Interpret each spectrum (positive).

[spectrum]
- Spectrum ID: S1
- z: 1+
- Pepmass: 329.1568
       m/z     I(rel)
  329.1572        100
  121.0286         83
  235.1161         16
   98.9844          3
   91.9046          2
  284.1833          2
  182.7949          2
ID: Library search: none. Formula candidates: C20H25O2S+ (score 0.68, explains 68%); C14H26NaO7+ (score 0.10, explains 56%). Top candidate: [M+H]+ of C20H24O2S. If C20H25O2S+: peaks explained: 235.1161 C14H19OS+, 121.0286 C7H5O2+. RT = 337 s

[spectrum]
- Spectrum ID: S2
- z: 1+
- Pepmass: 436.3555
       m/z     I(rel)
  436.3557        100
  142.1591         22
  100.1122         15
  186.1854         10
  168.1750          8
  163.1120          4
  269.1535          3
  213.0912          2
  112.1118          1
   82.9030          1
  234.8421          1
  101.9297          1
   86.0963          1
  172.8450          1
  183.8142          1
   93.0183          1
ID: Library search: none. Formula candidates: C23H51NO4P+ (score 0.37, explains 76%); C25H46N3O3+ (score 0.15, explains 73%). By mass alone: 168.1750 C11H22N+, 163.1120 C11H15O+, 142.1591 C9H20N+, 112.1118 C7H14N+, 100.1122 C6H14N+. RT = 341 s

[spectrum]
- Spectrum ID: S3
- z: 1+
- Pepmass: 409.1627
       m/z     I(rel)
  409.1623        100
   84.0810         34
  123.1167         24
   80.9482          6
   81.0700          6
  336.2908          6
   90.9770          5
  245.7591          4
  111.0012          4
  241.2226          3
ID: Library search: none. Formula: undetermined. By mass alone: 123.1167 C9H15+, 84.0810 C5H10N+, 81.0700 C6H9+. Often a marker: 84.0810 (lysine or pipecolate immonium); isomers are possible. RT = 346 s

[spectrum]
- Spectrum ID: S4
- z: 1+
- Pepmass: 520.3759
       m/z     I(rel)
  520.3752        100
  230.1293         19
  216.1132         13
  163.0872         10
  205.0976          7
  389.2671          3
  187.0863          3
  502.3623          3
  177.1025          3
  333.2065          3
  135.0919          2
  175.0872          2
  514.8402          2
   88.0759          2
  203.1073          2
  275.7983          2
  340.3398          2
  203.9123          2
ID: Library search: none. Formula candidates: C29H50N3O5+ (score 0.34, explains 84%). By mass alone: 135.0919 C8H11N2+, 88.0759 C4H10NO+. RT = 350 s

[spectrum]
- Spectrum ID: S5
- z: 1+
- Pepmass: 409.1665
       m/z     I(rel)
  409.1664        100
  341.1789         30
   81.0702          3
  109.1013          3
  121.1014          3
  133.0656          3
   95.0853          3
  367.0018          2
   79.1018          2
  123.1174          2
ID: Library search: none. Formula candidates: C21H29O6S+ (score 0.13, explains 84%). By mass alone: 123.1174 C9H15+, 121.1014 C9H13+, 109.1013 C8H13+, 95.0853 C7H11+, 81.0702 C6H9+. RT = 377 s

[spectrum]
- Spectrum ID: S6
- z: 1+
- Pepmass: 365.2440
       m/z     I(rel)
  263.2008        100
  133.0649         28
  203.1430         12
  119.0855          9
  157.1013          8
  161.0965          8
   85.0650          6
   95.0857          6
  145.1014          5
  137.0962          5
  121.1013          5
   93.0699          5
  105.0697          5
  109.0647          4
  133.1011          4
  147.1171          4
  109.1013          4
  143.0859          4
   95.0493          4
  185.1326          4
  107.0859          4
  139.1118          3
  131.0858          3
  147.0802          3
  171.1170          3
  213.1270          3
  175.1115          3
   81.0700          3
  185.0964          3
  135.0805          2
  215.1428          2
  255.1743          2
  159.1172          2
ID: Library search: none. Formula: undetermined. By mass alone: 157.1013 C12H13+, 145.1014 C11H13+, 137.0962 C9H13O+, 121.1013 C9H13+, 119.0855 C9H11+, 95.0857 C7H11+, 85.0650 C5H9O+. RT = 390 s

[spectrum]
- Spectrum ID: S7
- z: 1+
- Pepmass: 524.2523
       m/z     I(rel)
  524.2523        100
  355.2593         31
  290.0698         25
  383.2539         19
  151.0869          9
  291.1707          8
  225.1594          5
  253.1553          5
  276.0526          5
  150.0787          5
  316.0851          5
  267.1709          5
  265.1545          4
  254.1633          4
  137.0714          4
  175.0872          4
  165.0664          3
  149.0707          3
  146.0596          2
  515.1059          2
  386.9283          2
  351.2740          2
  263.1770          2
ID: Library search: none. Formula: undetermined. By mass alone: 151.0869 C8H11N2O+, 137.0714 C7H9N2O+. RT = 391 s

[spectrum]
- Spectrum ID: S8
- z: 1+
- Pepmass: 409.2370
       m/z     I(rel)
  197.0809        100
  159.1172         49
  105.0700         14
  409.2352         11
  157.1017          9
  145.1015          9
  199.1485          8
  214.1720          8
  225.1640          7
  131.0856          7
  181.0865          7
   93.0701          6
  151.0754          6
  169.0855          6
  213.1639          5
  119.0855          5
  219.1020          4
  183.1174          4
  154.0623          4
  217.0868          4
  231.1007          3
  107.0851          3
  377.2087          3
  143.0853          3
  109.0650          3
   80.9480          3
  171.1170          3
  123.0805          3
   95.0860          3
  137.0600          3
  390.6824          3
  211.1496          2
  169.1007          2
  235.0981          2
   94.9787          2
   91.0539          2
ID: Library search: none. Formula candidates: C26H33O4+ (score 0.82, explains 97%). If C26H33O4+: fragment formulas: 225.1640 C17H21+, 219.1020 C13H15O3+, 213.1639 C16H21+, 199.1485 C15H19+, 197.0809 C10H13O4+, 183.1174 C14H15+, 181.0865 C10H13O3+, 169.0855 C9H13O3+, 159.1172 C12H15+, 157.1017 C12H13+, 151.0754 C9H11O2+, 145.1015 C11H13+, 131.0856 C10H11+, 119.0855 C9H11+, 105.0700 C8H9+, 93.0701 C7H9+. RT = 398 s

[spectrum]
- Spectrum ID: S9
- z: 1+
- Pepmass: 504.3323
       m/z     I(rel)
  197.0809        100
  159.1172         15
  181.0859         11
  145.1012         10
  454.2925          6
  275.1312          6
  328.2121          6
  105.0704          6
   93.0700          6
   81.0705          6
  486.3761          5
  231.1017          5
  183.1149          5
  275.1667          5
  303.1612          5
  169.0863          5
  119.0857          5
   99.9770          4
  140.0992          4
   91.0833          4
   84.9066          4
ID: Tentative composition C29H46NO6+. Estimated probability 0.74. RT = 398 s.
Peaks:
81.0705 = C6H9+
93.0700 = C7H9+
105.0704 = C8H9+
119.0857 = C9H11+
145.1012 = C11H13+
159.1172 = C12H15+
169.0863 = C9H13O3+
181.0859 = C10H13O3+
197.0809 = C10H13O4+
231.1017 = C14H15O3+
328.2121 = C17H30NO5+

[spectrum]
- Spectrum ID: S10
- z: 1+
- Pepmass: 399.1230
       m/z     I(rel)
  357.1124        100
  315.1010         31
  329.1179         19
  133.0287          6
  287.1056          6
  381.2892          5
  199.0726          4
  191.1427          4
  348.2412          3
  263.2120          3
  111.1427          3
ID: Tentative composition C25H19O5+. Estimated probability 0.64. RT = 399 s.
Structure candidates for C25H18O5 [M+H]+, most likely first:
COc1ccccc1C1CC(=O)Oc2ccc3c(c21)OC(=Cc1ccccc1)C3=O 0.11
COc1ccc(C=C2Oc3c(ccc4c3C(c3ccccc3)CC(=O)O4)C2=O)cc1 0.05
(3-acetyloxy-6-methoxybenzo[a]pyren-1-yl) acetate, COc1c2ccccc2c2ccc3c(OC(C)=O)cc(OC(C)=O)c4ccc1c2c43 0.05
not listed 0.79
Peaks:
133.0287 = C8H5O2+
315.1010 = C21H15O3+ loss of C4H4O2
329.1179 = C22H17O3+ loss of C3H2O2
357.1124 = C23H17O4+ loss of C2H2O

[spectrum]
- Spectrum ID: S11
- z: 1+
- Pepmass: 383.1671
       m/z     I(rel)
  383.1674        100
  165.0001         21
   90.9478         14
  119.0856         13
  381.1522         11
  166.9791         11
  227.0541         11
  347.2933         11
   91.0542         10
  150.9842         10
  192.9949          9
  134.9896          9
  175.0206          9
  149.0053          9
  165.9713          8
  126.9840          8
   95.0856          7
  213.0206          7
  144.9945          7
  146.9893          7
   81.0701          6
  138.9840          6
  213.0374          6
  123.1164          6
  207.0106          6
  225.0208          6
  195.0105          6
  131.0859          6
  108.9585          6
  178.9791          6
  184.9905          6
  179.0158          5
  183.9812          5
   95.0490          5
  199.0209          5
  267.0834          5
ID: Reads as iron adduct ion (FeC14H35N2O4S+). Estimated probability 0.58. RT = 404 s

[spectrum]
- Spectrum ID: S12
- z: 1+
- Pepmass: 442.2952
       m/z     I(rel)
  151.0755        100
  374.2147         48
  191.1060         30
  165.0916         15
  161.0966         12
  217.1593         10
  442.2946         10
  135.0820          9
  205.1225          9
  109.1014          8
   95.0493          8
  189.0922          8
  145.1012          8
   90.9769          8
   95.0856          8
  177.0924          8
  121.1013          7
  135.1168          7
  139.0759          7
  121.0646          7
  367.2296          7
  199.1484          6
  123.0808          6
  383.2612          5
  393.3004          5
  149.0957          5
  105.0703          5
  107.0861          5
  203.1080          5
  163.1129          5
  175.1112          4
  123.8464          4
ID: Tentative composition C27H40NO4+. Estimated probability 0.80. RT = 406 s.
Peaks:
95.0493 = C6H7O+
95.0856 = C7H11+
105.0703 = C8H9+
107.0861 = C8H11+
109.1014 = C8H13+
121.0646 = C8H9O+
121.1013 = C9H13+
123.0808 = C8H11O+
135.1168 = C10H15+
139.0759 = C8H11O2+
145.1012 = C11H13+
149.0957 = C10H13O+
151.0755 = C9H11O2+
161.0966 = C11H13O+
163.1129 = C11H15O+
165.0916 = C10H13O2+
175.1112 = C12H15O+
189.0922 = C12H13O2+
191.1060 = C12H15O2+
199.1484 = C15H19+
205.1225 = C13H17O2+
217.1593 = C15H21O+
442.2946 = C27H40NO4+ precursor

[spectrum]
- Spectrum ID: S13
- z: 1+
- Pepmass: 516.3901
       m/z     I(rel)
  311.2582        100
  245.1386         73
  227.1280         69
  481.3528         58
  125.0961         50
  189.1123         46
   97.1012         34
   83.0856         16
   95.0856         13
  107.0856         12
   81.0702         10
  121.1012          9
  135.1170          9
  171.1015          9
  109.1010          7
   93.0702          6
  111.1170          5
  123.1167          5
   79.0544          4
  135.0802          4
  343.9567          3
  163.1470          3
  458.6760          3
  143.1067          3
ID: Tentative composition C28H54NO7+. RT = 421 s.
Peaks:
79.0544 = C6H7+
81.0702 = C6H9+
83.0856 = C6H11+
93.0702 = C7H9+
95.0856 = C7H11+
97.1012 = C7H13+
107.0856 = C8H11+
109.1010 = C8H13+
111.1170 = C8H15+
121.1012 = C9H13+
123.1167 = C9H15+
125.0961 = C8H13O+
135.0802 = C9H11O+
135.1170 = C10H15+
171.1015 = C9H15O3+
189.1123 = C9H17O4+
227.1280 = C12H19O4+
245.1386 = C12H21O5+
311.2582 = C19H35O3+
481.3528 = C28H49O6+ loss of H2O + NH3

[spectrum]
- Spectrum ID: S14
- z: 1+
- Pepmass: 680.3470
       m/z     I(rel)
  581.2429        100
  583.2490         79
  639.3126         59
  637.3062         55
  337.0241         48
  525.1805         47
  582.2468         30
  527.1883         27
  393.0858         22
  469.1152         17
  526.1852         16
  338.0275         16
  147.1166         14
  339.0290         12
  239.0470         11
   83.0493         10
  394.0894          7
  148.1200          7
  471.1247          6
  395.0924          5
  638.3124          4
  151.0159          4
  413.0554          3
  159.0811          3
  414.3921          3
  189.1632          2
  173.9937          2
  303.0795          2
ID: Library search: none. Formula: undetermined. By mass alone: 147.1166 C11H15+, 83.0493 C5H7O+. RT = 440 s

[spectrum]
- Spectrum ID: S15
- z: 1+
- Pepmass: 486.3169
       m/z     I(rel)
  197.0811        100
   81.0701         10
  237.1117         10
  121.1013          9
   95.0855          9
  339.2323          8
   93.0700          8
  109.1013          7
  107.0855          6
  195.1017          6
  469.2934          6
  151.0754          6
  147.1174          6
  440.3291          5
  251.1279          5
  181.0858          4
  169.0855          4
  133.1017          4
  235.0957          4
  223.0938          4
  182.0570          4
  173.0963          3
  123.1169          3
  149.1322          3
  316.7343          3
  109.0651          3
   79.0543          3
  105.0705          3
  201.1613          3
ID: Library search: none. Formula candidates: C24H44N3O7+ (score 0.79, explains 93%). If C24H44N3O7+: fragment formulas: 469.2934 C24H41N2O7+, 339.2323 C23H31O2+, 251.1279 C14H19O4+, 237.1117 C13H17O4+, 197.0811 C10H13O4+, 195.1017 C11H15O3+, 181.0858 C10H13O3+, 169.0855 C9H13O3+, 151.0754 C9H11O2+, 147.1174 C11H15+, 133.1017 C10H13+, 121.1013 C9H13+, 109.1013 C8H13+, 107.0855 C8H11+, 95.0855 C7H11+, 93.0700 C7H9+, 81.0701 C6H9+. RT = 454 s

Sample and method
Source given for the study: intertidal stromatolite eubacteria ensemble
MS platform: Q Exactive
Preparation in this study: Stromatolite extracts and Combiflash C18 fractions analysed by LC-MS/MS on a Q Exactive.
Run details: setting: intertidal pool
Data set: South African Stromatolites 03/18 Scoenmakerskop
